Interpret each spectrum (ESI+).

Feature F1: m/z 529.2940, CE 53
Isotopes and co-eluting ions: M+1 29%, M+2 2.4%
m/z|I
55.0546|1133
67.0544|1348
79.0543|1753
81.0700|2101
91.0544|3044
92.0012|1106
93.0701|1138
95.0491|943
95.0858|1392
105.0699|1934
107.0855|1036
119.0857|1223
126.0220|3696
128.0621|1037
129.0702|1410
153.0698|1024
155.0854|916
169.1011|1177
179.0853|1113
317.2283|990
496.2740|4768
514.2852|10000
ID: Formula candidates: C26H45N2O7S+, score 0.79. Top candidate: [M+NH4]+ of C26H41NO7S. Assuming C26H45N2O7S+: assigned ions: 169.1011 C13H13+, 155.0854 C12H11+, 129.0702 C10H9+, 126.0220 C2H8NO3S+, 119.0857 C9H11+, 107.0855 C8H11+, 105.0699 C8H9+, 95.0858 C7H11+, 95.0491 C6H7O+, 93.0701 C7H9+, 91.0544 C7H7+, 81.0700 C6H9+, 79.0543 C6H7+, 67.0544 C5H7+, 55.0546 C4H7+. Retention 2.6 min.

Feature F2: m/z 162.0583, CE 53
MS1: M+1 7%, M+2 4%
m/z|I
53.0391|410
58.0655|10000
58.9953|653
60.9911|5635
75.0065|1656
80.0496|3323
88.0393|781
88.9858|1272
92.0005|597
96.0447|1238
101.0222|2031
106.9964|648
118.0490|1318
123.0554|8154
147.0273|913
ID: Best ion formula, uncertain: C6H12NO2S+. Some main peaks are unassigned, so the spectrum may be mixed. Retention 2.8 min.

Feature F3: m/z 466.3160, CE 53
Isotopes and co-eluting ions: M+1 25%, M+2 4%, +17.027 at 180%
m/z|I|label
55.0545|2964|C4H7+
67.0543|3774|C5H7+
76.0393|2450|C2H6NO2+
79.0544|3450|C6H7+
81.0700|2773|C6H9+
91.0543|6172|C7H7+
92.0045|2288|
92.0578|1768|
93.0700|2439|C7H9+
105.0699|3855|C8H9+
106.0734|1230|
107.0860|1927|C8H11+
117.0700|1904|C9H9+
119.0857|1937|C9H11+
128.0620|1868|C10H8+•
129.0703|1608|C10H9+
170.1047|1444|
171.1155|1609|
210.1364|1648|
413.2891|6895|C23H41O6+ loss of C3H3N
431.2998|10000|
449.3091|6367|
ID: The ion is C26H44NO6+. Estimated probability 0.94. Retention 2.7 min.

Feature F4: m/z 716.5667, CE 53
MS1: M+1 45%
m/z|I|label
55.0546|1996|C4H7+
56.0498|1505|
57.0703|1071|C4H9+
60.0448|3457|
67.0420|769|
67.0545|2954|C5H7+
69.0700|1030|C5H9+
70.0653|946|
79.0543|1174|C6H7+
80.0496|898|
81.0699|1198|C6H9+
82.0652|3203|
83.0684|851|
94.0652|684|
95.0495|658|C6H7O+
95.0854|887|C7H11+
264.2688|3301|C18H34N+
265.2717|2048|
537.5046|920|C38H65O+
538.5086|2083|
556.5303|10000|C34H70NO4+
700.5653|7007|
ID: Best ion formula, uncertain: C40H78NO9+. Estimated probability 0.52. Retention 1.8 min.

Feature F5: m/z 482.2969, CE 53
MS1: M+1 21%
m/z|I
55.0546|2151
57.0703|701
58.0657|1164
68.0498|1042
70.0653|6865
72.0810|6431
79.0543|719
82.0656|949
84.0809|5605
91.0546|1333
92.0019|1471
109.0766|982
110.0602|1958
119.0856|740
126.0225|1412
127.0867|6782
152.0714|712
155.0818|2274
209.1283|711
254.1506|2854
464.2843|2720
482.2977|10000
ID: Formula candidates: C23H40N5O6+, score 0.20. Fragments with one fitting formula: 155.0818 C7H11N2O2+, 127.0867 C6H11N2O+, 119.0856 C9H11+, 110.0602 C6H8NO+, 109.0766 C6H9N2+, 91.0546 C7H7+, 84.0809 C5H10N+, 82.0656 C5H8N+, 79.0543 C6H7+, 72.0810 C4H10N+, 70.0653 C4H8N+, 68.0498 C4H6N+, 58.0657 C3H8N+, 57.0703 C4H9+, 55.0546 C4H7+. Possible markers: 91.0546 (benzyl or tropylium), 84.0809 (lysine or pipecolate immonium), 70.0653 (proline immonium). Retention 2.7 min.

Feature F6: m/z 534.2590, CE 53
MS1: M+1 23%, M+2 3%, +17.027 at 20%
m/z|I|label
55.0547|3135|C4H7+
56.0498|1382|C3H6N+
56.0579|630|
57.0576|681|
61.0109|444|C2H5S+
72.0809|10000|C4H10N+
73.0842|1765|
74.0601|1647|C3H8NO+
84.0448|531|C4H6NO+
86.0600|627|C4H8NO+
114.0554|616|C5H8NO2+
185.0918|473|C8H13N2O3+
251.1056|707|
252.1104|631|
257.1693|516|C13H25N2OS+
284.1610|1799|C13H22N3O4+
285.1648|2556|
385.2086|1027|C17H29N4O6+
386.2108|2781|C18H32N3O4S+
517.2510|751|
ID: Best ion formula, uncertain: C22H40N5O8S+. Estimated probability 0.66. Retention 2.1 min.

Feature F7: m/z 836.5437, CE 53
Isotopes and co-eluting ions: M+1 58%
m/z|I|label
65.0389|1685|C5H5+
67.0545|10000|C5H7+
68.0579|1584|
69.0703|2517|C5H9+
79.0543|5483|C6H7+
81.0699|5728|C6H9+
91.0545|7715|C7H7+
92.0010|1128|
92.0578|1272|
93.0703|1454|C7H9+
95.0495|2937|C6H7O+
95.0860|3198|C7H11+
103.0548|1063|C8H7+
105.0705|1897|C8H9+
109.1020|1003|C8H13+
117.0703|927|C9H9+
119.0865|991|C9H11+
337.2741|8047|C21H37O3+
338.2787|6128|
385.2751|4788|C25H37O3+
386.2778|5552|
780.5032|1412|
ID: Best ion formula, uncertain: C46H79NO10P+. Retention 2.4 min.

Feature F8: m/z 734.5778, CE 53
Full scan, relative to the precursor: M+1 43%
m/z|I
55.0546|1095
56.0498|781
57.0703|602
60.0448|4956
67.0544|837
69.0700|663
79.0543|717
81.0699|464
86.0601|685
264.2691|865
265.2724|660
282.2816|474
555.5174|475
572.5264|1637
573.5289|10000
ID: Best ion formula, uncertain: C40H80NO10+. Retention 2.2 min.

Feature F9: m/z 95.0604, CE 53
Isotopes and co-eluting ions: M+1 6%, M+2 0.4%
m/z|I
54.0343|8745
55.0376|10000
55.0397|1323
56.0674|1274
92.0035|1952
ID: The ion is C5H7N2+. Some main peaks are unassigned, so the spectrum may be mixed. Retention 2.3 min.

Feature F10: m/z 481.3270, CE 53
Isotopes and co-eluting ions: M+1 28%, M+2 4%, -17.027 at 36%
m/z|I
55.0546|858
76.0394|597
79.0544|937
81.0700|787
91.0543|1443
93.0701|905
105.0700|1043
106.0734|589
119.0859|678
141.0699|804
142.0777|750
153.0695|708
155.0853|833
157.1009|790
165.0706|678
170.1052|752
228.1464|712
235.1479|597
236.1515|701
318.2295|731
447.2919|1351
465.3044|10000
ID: The ion is C26H45N2O6+. A better scan would help confirm this. Retention 1.9 min.

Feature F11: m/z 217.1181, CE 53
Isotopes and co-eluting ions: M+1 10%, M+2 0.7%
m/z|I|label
70.0653|10000|C4H8N+
71.0686|7417|
92.0036|797|
112.0759|2428|C6H10NO+
113.0792|4319|
115.0871|520|C5H11N2O+
116.0899|461|
158.1000|474|
176.1110|794|
200.1122|624|
ID: [M+H]+ of C9H16N2O4; a weak lead is 2,5-Bis(acetylamino)pentanoic acid, CC(=O)NCCCC(NC(C)=O)C(=O)O or something close to it. Class: Carboxylic acids and derivatives. Estimated probability 0.54. Retention 2.9 min.
Chance of each structure for C9H16N2O4 [M+H]+: 2,5-Bis(acetylamino)pentanoic acid, CC(=O)NCCCC(NC(C)=O)C(=O)O: 0.44; none of these: 0.56

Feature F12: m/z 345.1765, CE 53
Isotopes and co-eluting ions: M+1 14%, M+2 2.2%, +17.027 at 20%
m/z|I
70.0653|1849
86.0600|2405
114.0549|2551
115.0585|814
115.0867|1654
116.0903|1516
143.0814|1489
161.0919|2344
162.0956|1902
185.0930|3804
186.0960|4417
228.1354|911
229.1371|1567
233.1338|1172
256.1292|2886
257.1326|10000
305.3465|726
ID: The ion is C14H25N4O6+. Retention 2.5 min.

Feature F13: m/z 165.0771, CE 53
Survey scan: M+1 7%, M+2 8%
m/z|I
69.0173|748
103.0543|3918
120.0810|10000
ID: The ion is C7H9N4O+. A better scan would help confirm this. Some main peaks are unassigned, so the spectrum may be mixed. Retention 2.4 min.

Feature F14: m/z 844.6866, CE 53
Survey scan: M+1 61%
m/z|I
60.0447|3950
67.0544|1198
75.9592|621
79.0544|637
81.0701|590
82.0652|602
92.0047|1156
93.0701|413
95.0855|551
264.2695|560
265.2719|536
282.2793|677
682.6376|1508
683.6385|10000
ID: Best ion formula, uncertain: C48H94NO10+. Retention 2.1 min.

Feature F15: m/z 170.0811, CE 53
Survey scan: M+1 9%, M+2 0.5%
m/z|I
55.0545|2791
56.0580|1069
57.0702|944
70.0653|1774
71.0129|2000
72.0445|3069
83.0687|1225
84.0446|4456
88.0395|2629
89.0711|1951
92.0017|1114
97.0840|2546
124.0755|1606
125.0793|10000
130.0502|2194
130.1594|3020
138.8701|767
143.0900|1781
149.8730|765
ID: The ion is C8H12NO3+. Some main peaks are unassigned, so the spectrum may be mixed. Retention 2.6 min.

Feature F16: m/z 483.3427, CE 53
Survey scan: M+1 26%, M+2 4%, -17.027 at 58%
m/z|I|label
55.0546|1479|C4H7+
67.0543|1281|C5H7+
70.0653|785|C4H8N+
76.0395|1564|C2H6NO2+
79.0543|1010|C6H7+
81.0699|1133|C6H9+
84.0808|1215|C5H10N+
91.0545|2174|C7H7+
92.0000|1165|C4N2O+•
92.0061|834|
92.0575|1216|
93.0701|848|C7H9+
95.0855|786|C7H11+
105.0701|1918|C8H9+
106.0733|1164|
119.0857|1039|C9H11+
141.0700|928|C11H9+
210.1362|836|
413.2883|787|
431.3000|902|
449.3101|2029|
467.3199|10000|
ID: Best ion formula, uncertain: C26H47N2O6+. Estimated probability 0.60. Retention 2.7 min.

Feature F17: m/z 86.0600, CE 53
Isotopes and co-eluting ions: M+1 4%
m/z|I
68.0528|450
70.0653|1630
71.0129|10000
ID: Best ion formula, uncertain: C4H8NO+. A better scan would help confirm this. Some main peaks are unassigned, so the spectrum may be mixed. Retention 2.9 min.

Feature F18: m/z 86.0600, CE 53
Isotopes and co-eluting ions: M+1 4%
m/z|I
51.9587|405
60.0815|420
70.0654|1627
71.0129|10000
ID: Best ion formula, uncertain: C4H8NO+. Some main peaks are unassigned, so the spectrum may be mixed. Retention 2.6 min.

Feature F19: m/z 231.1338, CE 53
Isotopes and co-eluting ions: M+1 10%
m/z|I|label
54.0833|403|
56.0499|712|C3H6N+
61.0765|550|C2H9N2+
64.9989|451|
84.0809|10000|C5H10N+
85.0841|8047|
92.0037|500|
126.0912|2932|C7H12NO+
127.0951|4702|
ID: Likely N,N'-Diacetyl-lysine, CC(=O)NCCCCC(NC(C)=O)C(=O)O (C10H18N2O4, [M+H]+). Estimated probability 0.74. Retention 2.4 min.
Chance of each structure for C10H18N2O4 [M+H]+: N,N'-Diacetyl-lysine, CC(=O)NCCCCC(NC(C)=O)C(=O)O: 0.74; none of these: 0.26

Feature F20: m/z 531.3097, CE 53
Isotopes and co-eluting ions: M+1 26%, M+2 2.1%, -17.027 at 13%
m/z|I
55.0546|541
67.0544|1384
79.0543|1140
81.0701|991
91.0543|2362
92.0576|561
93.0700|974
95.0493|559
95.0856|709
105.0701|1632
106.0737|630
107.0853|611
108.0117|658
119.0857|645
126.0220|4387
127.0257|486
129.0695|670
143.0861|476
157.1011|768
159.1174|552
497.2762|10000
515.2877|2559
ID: Best ion formula, uncertain: C26H47N2O7S+. This ion alone may not settle the call. Retention 3.0 min.

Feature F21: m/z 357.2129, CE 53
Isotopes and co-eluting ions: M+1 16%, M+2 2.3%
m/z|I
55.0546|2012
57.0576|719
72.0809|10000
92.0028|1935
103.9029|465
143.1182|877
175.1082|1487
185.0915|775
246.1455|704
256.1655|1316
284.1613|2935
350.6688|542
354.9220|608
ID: Formula candidates: C16H29N4O5+, score 0.77. Top candidate: [M+H]+ of C16H28N4O5. Assuming C16H29N4O5+: fragment formulas: 284.1613 C13H22N3O4+, 256.1655 C12H22N3O3+, 246.1455 C10H20N3O4+, 185.0915 C8H13N2O3+, 175.1082 C7H15N2O3+, 143.1182 C7H15N2O+, 72.0809 C4H10N+, 55.0546 C4H7+. Retention 2.5 min.

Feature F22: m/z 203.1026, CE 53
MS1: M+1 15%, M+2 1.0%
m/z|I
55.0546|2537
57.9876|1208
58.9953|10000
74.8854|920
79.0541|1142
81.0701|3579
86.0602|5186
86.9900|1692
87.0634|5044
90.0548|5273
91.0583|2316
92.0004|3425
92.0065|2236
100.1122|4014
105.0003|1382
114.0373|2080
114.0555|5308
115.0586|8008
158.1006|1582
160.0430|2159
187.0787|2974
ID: Best ion formula, uncertain: C8H15N2O4+. Some main peaks are unassigned, so the spectrum may be mixed. Retention 1.9 min.

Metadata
Source: Mus musculus
MS platform: Thermo Q Exactive Orbitrap
Study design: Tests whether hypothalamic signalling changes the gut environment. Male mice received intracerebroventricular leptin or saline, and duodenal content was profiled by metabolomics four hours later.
Material: duodenum intestinal content
Time: 4 h after injection
Treatment: vehicle (saline)
This injection: sample source: Intestinal content; chromatography: HILIC; Merck SeQuant ZIC-HILIC (150 x 2.1 mm, 5 µm)
Title: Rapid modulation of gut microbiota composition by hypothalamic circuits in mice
